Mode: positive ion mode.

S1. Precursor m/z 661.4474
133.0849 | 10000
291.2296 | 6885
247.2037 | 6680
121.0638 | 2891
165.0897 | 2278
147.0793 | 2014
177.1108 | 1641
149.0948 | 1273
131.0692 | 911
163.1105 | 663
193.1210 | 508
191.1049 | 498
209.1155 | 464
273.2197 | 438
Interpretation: Tentatively CCCCCCCCCc1ccc(OCCOCCOCCOCCOCCOCCOCCOCCOCCOCCO)cc1 or a related isomer (C35H64O11, [M+H]+). Estimated probability 0.52. Retention 866 s.
Fragment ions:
  m/z 291.2296 C19H31O2+
  m/z 273.2197 C19H29O+
  m/z 247.2037 C17H27O+
  m/z 209.1155 C12H17O3+
  m/z 193.1210 C12H17O2+
  m/z 191.1049 C12H15O2+
  m/z 177.1108 C8H17O4+
  m/z 165.0897 C10H13O2+
  m/z 163.1105 C11H15O+
  m/z 149.0948 C10H13O+
  m/z 147.0793 C10H11O+
  m/z 133.0849 C6H13O3+
  m/z 131.0692 C6H11O3+
  m/z 121.0638 C8H9O+
Structure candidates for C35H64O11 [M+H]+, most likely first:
  CCCCCCCCCc1ccc(OCCOCCOCCOCCOCCOCCOCCOCCOCCOCCO)cc1, p=41%
  CCCCCCCCCc1ccccc1OCCOCCOCCOCCOCCOCCOCCOCCOCCOCCO, p=4%
  not listed, p=55%

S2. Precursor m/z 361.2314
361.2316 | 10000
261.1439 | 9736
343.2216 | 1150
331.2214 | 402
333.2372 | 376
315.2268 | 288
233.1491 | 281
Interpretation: Tentative composition C20H34NaO4+. Another ion of the same compound would help confirm this. Estimated probability 0.73. Retention 885 s.
Fragment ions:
  m/z 361.2316 C20H34NaO4+ precursor
  m/z 343.2216 C20H32NaO3+
  m/z 331.2214 C19H32NaO3+
  m/z 261.1439 C14H22NaO3+

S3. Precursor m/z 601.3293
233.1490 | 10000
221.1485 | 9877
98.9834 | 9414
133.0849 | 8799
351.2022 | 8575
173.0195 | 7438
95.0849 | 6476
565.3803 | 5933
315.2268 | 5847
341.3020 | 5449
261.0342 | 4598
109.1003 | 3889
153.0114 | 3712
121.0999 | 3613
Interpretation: Composition C27H54O12P+; not identified further. This scan alone may not settle the call. Estimated probability 0.94. Retention 879 s.
Fragment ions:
  m/z 341.3020 C21H41O3+
  m/z 261.0342 C6H14O9P+
  m/z 173.0195 C3H10O6P+
  m/z 133.0849 C6H13O3+
  m/z 121.0999 C9H13+
  m/z 109.1003 C8H13+
  m/z 98.9834 H4O4P+
  m/z 95.0849 C7H11+

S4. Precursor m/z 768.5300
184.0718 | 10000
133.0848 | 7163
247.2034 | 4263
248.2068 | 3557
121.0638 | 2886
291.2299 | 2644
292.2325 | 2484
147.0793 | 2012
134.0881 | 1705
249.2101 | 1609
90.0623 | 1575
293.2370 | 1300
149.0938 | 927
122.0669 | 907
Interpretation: Fragments with one fitting formula: 133.0848 C6H13O3+, 121.0638 C8H9O+. Retention 868 s.

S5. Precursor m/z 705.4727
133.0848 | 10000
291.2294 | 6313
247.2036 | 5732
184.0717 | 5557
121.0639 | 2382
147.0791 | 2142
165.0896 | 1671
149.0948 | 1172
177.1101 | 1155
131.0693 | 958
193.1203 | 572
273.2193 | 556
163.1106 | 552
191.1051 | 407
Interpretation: Ranked ion formulas (unconfirmed): C37H69O12+ 0.64. Top candidate: [M+H]+ of C37H68O12. Under C37H69O12+: main product ions: 291.2294 C19H31O2+, 273.2193 C19H29O+, 247.2036 C17H27O+, 193.1203 C12H17O2+, 191.1051 C12H15O2+, 177.1101 C8H17O4+, 165.0896 C10H13O2+, 163.1106 C11H15O+, 149.0948 C10H13O+, 147.0791 C10H11O+, 133.0848 C6H13O3+, 131.0693 C6H11O3+, 121.0639 C8H9O+. Retention 860 s.

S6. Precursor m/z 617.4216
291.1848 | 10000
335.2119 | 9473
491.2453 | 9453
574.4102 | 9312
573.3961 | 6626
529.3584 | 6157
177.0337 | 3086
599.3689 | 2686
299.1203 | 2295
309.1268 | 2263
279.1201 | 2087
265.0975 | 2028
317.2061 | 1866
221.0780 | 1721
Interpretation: Composition C33H61O10+; not identified further. This scan alone may not settle the call. Much of the strong signal is not assigned to this ion. Retention 871 s.

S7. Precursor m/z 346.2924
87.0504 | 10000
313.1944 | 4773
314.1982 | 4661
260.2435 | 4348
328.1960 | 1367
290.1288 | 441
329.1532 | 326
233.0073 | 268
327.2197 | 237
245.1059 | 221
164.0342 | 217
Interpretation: Tentative composition C19H40NO4+. This scan alone may not settle the call. Much of the strong signal is not assigned to this ion. Retention 865 s.

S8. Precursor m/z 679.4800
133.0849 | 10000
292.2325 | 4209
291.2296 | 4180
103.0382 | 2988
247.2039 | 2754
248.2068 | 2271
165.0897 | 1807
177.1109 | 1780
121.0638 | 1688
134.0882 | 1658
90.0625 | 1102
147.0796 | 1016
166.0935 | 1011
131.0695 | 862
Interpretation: Fragments with one fitting formula: 133.0849 C6H13O3+, 131.0695 C6H11O3+, 121.0638 C8H9O+, 103.0382 C4H7O3+. Retention 872 s.

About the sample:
Source: Homo sapiens
Acquired on: LTQ Orbitrap Velos
Preparation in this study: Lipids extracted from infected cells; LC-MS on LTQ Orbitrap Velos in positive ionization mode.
Run details: time: 24 h post-infection; dose: MOI 5; method: lipidomics, positive ionization, LTQ Orbitrap Velos; strain: 2B4; treatment: icSARS-CoV infection; material: cells
Study: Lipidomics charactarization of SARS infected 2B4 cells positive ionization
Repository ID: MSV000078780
